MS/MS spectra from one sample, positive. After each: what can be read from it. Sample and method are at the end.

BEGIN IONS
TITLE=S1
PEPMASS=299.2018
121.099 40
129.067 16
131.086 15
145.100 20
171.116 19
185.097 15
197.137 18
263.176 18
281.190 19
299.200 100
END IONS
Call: Tentative composition C20H27O2+. Elutes at 3.5 min.
Assigned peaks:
- m/z 131.086 C10H11+
- m/z 145.100 C11H13+
- m/z 171.116 C13H15+
- m/z 185.097 C13H13O+
- m/z 263.176 C20H23+
- m/z 281.190 C20H25O+
- m/z 299.200 precursor

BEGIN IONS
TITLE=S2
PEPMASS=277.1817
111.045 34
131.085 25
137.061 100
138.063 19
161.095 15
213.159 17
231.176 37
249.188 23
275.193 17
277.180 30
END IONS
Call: Tentative composition C17H25O3+. Elutes at 4.8 min.
Assigned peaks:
- m/z 111.045 C6H7O2+
- m/z 131.085 C10H11+
- m/z 137.061 C8H9O2+
- m/z 161.095 C11H13O+
- m/z 231.176 C16H23O+
- m/z 277.180 precursor

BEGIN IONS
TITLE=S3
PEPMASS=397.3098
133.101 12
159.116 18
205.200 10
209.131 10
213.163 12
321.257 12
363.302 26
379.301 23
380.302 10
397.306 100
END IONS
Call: Tentative composition C27H41O2+. Elutes at 6.3 min.

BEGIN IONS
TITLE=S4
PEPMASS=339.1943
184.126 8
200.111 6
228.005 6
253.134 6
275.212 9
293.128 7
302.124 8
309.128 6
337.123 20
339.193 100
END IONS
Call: The ion is C20H28NaO3+. This ion alone may not settle the call. Elutes at 7.3 min.

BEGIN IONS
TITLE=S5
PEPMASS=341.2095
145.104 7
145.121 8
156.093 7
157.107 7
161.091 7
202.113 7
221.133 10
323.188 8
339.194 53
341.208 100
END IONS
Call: Tentative composition C20H30NaO3+. This ion alone may not settle the call. Elutes at 7.6 min.

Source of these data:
Source: Cyanobacteria
Acquired on: maXis
Preparation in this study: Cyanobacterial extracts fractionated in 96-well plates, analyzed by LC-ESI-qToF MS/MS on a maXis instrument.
Sample: method: LC-ESI-qToF MS/MS, maXis
Study: Cyanobacteria
